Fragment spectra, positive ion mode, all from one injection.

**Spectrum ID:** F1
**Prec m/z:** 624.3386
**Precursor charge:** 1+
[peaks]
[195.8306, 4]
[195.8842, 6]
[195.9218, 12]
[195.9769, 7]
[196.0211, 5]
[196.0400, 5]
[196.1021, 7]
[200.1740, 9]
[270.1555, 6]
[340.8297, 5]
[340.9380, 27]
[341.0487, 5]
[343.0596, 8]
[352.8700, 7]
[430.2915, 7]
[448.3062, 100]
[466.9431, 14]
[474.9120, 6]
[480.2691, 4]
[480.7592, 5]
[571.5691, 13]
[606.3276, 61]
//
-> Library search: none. Formula: undetermined. Mass differences fit H2O to 606.3276, C6H8O6 to 448.3062. Eluted at 8.0 min.

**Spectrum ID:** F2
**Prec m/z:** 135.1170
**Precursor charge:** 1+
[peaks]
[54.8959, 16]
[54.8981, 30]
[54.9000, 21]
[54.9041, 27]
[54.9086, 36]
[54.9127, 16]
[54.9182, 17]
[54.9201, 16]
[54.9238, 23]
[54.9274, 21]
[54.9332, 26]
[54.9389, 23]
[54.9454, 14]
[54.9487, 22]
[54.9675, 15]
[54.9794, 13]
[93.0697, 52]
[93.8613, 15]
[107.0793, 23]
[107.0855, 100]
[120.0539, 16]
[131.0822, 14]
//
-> Composition C10H15+; not identified further. Much of the strong signal is not assigned to this ion. Eluted at 8.0 min.

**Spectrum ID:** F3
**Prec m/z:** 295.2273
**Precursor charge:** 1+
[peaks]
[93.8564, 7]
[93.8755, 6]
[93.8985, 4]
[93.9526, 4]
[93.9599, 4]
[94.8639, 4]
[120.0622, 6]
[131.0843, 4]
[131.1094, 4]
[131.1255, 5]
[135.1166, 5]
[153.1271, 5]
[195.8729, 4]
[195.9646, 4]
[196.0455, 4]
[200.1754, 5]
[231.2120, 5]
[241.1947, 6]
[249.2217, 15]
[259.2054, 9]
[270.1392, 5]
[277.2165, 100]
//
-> C18H31O3+; most likely C18H30O3 as [M+H]+. No structure assigned. Eluted at 8.0 min.
Annotated peaks: 131.0843 = C10H11+ | 135.1166 = C10H15+ | 153.1271 = C10H17O+ | 241.1947 = C18H25+ (loss of 3 H2O) | 249.2217 = C17H29O+ (loss of CH2O2) | 259.2054 = C18H27O+ (loss of 2 H2O) | 277.2165 = C18H29O2+ (loss of H2O)

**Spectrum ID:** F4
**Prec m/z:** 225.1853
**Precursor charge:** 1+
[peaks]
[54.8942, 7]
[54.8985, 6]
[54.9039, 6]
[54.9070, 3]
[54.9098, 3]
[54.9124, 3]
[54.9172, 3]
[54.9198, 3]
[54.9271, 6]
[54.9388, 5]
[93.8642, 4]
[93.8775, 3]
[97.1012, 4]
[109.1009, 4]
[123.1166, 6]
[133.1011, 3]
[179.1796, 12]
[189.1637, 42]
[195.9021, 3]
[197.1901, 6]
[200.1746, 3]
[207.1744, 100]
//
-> C14H25O2+; most likely C14H24O2 as [M+H]+. No structure assigned. Eluted at 8.1 min.
Annotated peaks: 97.1012 = C7H13+ | 109.1009 = C8H13+ | 123.1166 = C9H15+ | 179.1796 = C13H23+ (loss of CH2O2) | 189.1637 = C14H21+ (loss of 2 H2O) | 197.1901 = C13H25O+ (loss of CO) | 207.1744 = C14H23O+ (loss of H2O)

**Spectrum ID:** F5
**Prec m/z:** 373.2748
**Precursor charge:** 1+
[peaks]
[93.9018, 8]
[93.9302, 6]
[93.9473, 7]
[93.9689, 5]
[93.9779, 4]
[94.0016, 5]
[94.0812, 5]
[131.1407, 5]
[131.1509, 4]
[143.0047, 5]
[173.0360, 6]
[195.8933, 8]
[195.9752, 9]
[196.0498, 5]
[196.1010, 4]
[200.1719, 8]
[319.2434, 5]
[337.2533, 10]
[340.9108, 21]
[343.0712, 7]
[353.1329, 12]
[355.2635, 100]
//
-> Ion formula probably C24H37O3+. This scan alone may not settle the call. Eluted at 8.4 min.
Annotated peaks: 355.2635 = C24H35O2+ (loss of H2O)

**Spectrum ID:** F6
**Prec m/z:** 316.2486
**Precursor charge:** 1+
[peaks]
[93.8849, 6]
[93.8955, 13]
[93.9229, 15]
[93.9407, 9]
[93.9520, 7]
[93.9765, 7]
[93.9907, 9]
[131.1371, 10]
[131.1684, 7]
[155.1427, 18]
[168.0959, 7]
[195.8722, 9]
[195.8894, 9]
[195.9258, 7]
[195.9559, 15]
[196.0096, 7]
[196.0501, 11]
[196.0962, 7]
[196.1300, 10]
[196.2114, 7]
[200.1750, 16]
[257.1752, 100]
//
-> Ion formula probably C17H34NO4+. Eluted at 8.5 min.

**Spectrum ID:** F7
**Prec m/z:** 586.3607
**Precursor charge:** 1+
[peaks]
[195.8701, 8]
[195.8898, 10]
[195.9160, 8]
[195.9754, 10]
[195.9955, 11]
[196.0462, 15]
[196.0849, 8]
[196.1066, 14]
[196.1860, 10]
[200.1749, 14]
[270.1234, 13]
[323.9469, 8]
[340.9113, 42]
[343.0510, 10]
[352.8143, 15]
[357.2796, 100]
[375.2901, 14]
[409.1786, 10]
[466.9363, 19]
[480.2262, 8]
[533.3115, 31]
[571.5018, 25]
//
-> Ion formula probably C30H52NO10+. This scan alone may not settle the call. Eluted at 8.5 min.

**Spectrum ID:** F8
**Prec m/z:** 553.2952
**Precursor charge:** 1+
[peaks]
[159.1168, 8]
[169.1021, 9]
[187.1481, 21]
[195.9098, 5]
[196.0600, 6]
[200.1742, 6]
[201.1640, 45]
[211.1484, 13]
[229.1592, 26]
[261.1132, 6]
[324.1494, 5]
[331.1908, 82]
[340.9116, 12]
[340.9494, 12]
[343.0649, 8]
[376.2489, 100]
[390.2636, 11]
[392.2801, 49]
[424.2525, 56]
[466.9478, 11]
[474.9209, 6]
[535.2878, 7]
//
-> Ion formula probably C28H45N2O7S+. Eluted at 8.6 min.
Annotated peaks: 159.1168 = C12H15+ | 187.1481 = C14H19+ | 196.0600 = C9H10NO4+ | 201.1640 = C15H21+ | 211.1484 = C16H19+ | 331.1908 = C20H27O4+ | 376.2489 = C25H32N2O+• | 390.2636 = C23H36NO4+ | 392.2801 = C23H38NO4+ | 424.2525 = C26H36N2OS+•

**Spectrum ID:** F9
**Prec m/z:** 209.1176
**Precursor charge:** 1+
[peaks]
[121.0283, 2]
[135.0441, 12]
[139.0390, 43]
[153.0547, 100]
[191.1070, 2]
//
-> C12H17O3+; most likely C12H16O3 as [M+H]+. No structure assigned. Eluted at 8.6 min.
Annotated peaks: 135.0441 = C8H7O2+ (loss of C4H10O) | 139.0390 = C7H7O3+ (loss of C5H10) | 153.0547 = C8H9O3+ (loss of C4H8)

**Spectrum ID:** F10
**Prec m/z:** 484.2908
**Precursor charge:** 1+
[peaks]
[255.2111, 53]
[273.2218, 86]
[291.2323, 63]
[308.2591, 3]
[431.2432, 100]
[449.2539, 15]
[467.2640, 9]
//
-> Tentatively Androsterone glucuronide, CC12CCC3C(CCC4CC(OC5OC(C(=O)O)C(O)C(O)C5O)CCC43C)C1CCC2=O or a related isomer (C25H38O8, [M+NH4]+). Likely class: Steroids and steroid derivatives. Eluted at 8.7 min.
Annotated peaks: 255.2111 = C19H27+ | 291.2323 = C19H31O2+ | 431.2432 = C25H35O6+ (loss of 2 H2O + NH3) | 449.2539 = C25H37O7+ (loss of H2O + NH3) | 467.2640 = C25H39O8+ (loss of NH3)
Candidates for C25H38O8 [M+NH4]+, with the chance of each: Androsterone glucuronide, CC12CCC3C(CCC4CC(OC5OC(C(=O)O)C(O)C(O)C5O)CCC43C)C1CCC2=O (56%) | 5alpha-dihydrotestosterone 17-O-(beta-glucuronate), CC12CCC(=O)CC1CCC1C2CCC2(C)C(OC3OC(C(=O)O)C(O)C(O)C3O)CCC12 (13%) | CC12CCC3C(CCC4CC(OC(=O)C5OC(O)C(O)C(O)C5O)CCC43C)C1CCC2=O (7%) | other (24%)

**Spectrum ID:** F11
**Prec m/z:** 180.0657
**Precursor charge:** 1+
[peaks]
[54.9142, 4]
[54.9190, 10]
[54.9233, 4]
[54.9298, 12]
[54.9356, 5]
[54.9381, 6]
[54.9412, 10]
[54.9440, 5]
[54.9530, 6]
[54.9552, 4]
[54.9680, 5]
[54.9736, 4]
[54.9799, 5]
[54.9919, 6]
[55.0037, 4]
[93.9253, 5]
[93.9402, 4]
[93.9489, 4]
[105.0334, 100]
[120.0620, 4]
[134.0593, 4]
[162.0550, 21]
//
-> Tentatively Hippuric acid, O=C(O)CNC(=O)c1ccccc1 or a related isomer (C9H9NO3, [M+H]+). Eluted at 9.0 min.
Annotated peaks: 105.0334 = C7H5O+ (loss of C2H5NO2) | 134.0593 = C8H8NO+ (loss of CH2O2) | 162.0550 = C9H8NO2+ (loss of H2O)

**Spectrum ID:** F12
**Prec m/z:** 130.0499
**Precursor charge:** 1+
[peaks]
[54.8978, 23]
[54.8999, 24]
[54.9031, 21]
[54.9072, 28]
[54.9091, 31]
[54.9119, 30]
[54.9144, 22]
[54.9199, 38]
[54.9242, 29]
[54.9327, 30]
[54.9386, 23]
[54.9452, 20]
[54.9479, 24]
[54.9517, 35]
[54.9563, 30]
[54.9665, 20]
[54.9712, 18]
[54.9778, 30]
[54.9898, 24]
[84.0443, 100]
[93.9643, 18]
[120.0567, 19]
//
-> C5H8NO3+; most likely C5H7NO3 as [M+H]+. No structure assigned. Much of the strong signal is not assigned to this ion. Eluted at 9.1 min.

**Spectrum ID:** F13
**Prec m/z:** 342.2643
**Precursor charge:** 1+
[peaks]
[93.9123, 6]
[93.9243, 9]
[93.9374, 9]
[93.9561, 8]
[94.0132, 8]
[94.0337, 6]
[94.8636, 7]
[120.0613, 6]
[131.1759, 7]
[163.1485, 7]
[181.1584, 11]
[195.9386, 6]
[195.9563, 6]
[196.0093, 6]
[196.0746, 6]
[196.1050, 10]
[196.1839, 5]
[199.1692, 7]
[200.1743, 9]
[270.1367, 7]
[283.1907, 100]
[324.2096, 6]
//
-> Ion formula probably C19H36NO4+. Likely class: Fatty Acyls. Eluted at 9.1 min.
Annotated peaks: 94.0132 = CH4NO4+ | 163.1485 = C12H19+ | 181.1584 = C12H21O+ | 199.1692 = C12H23O2+ | 283.1907 = C16H27O4+ (loss of C3H9N)

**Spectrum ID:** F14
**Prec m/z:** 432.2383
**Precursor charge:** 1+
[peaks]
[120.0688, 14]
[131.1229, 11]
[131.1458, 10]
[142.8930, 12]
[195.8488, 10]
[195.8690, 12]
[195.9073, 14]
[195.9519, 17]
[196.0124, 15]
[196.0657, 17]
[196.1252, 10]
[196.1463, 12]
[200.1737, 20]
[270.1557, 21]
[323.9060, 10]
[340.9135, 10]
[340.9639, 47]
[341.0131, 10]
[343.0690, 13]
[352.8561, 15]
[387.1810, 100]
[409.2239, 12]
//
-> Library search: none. Formula: undetermined. Mass differences fit C2H7N to 387.1810. Eluted at 9.6 min.

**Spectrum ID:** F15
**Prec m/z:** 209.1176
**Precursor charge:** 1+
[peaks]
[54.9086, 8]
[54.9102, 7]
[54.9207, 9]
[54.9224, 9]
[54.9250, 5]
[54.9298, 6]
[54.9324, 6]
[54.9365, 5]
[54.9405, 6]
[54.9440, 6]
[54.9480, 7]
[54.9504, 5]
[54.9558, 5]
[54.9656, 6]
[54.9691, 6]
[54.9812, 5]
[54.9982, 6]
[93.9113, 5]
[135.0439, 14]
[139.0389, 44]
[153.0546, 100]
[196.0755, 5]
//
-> Ion formula probably C12H17O3+. Eluted at 9.6 min.
Annotated peaks: 135.0439 = C8H7O2+ (loss of C4H10O) | 139.0389 = C7H7O3+ (loss of C5H10) | 153.0546 = C8H9O3+ (loss of C4H8)
Candidates for C12H16O3 [M+H]+, with the chance of each: Primin, CCCCCC1=CC(=O)C=C(OC)C1=O (10%) | other (90%)

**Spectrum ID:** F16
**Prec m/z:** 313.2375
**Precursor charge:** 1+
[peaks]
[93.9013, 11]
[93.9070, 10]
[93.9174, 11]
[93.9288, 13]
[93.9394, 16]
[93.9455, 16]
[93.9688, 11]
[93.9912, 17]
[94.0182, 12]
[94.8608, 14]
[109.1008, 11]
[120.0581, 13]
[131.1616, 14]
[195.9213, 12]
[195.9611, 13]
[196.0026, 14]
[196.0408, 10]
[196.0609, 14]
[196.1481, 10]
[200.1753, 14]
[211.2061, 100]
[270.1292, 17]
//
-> Ion formula probably C18H33O4+. Much of the strong signal is not assigned to this ion. Eluted at 9.7 min.

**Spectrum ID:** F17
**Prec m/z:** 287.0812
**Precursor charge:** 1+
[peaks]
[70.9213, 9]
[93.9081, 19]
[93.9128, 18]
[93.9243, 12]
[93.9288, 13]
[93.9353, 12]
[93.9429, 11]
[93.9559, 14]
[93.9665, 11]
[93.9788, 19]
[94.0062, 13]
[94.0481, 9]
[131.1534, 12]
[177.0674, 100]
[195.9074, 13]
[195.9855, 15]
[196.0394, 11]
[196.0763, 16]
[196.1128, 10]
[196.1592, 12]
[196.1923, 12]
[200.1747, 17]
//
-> Ion formula probably C9H21O6P2+. This scan alone may not settle the call. Much of the strong signal is not assigned to this ion. Eluted at 9.8 min.

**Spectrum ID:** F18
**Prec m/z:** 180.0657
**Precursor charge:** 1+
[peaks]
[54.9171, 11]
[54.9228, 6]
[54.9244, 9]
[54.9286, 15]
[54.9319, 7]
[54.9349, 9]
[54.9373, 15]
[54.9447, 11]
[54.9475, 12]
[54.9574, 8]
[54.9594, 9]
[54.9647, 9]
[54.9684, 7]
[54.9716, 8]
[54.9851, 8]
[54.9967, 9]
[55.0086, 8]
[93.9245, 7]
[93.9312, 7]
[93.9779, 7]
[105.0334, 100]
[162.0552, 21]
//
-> Tentatively Hippuric acid, O=C(O)CNC(=O)c1ccccc1 or a related isomer (C9H9NO3, [M+H]+). Eluted at 9.8 min.
Annotated peaks: 105.0334 = C7H5O+ (loss of C2H5NO2) | 162.0552 = C9H8NO2+ (loss of H2O)

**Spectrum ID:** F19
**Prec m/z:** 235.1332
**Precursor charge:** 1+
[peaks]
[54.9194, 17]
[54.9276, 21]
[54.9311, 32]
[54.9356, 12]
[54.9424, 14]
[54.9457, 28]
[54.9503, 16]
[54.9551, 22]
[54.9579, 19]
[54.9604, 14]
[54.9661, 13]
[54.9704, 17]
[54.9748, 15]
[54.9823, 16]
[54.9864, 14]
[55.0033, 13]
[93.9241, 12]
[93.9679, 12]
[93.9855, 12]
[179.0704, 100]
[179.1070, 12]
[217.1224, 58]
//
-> Ion formula probably C14H19O3+. Much of the strong signal is not assigned to this ion. Eluted at 9.9 min.

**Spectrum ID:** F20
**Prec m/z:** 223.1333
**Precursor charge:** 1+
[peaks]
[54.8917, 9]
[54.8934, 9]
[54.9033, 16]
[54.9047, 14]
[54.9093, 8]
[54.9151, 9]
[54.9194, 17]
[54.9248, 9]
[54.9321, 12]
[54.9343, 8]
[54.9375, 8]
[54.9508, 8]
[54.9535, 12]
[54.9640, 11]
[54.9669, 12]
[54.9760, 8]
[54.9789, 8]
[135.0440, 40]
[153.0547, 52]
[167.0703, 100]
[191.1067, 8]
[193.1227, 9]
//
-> C13H19O3+; most likely C13H18O3 as [M+H]+. No structure assigned. This scan alone may not settle the call. Eluted at 10.3 min.
Annotated peaks: 135.0440 = C8H7O2+ (loss of C5H12O) | 153.0547 = C8H9O3+ (loss of C5H10) | 167.0703 = C9H11O3+ (loss of C4H8) | 191.1067 = C12H15O2+ (loss of CH4O) | 193.1227 = C12H17O2+ (loss of CH2O)

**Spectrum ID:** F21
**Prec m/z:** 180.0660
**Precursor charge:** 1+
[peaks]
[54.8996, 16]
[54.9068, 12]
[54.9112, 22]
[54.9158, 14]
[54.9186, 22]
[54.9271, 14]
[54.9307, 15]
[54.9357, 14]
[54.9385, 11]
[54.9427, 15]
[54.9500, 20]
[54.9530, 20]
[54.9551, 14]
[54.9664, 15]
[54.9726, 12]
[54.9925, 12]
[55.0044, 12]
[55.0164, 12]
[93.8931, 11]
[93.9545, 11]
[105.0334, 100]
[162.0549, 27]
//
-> [M+H]+ of C9H9NO3; probably Hippuric acid, O=C(O)CNC(=O)c1ccccc1 or a near isomer. Much of the strong signal is not assigned to this ion. Eluted at 10.6 min.

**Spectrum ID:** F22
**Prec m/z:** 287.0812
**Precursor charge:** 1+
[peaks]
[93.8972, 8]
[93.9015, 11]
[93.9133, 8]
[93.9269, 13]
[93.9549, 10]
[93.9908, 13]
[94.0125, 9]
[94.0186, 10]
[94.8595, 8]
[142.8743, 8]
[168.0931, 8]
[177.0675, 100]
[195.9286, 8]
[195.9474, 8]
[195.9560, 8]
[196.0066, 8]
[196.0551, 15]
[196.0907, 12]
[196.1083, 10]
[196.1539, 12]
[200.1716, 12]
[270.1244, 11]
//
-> Ion formula probably C9H21O6P2+. This scan alone may not settle the call. Eluted at 10.7 min.

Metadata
Sample origin: Homo sapiens
MS platform: LTQ Orbitrap
Material: urine
Method: positive ionization, DDA, LTQ Orbitrap
Treatment: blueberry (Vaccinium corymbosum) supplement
Time: 240 min
Dataset: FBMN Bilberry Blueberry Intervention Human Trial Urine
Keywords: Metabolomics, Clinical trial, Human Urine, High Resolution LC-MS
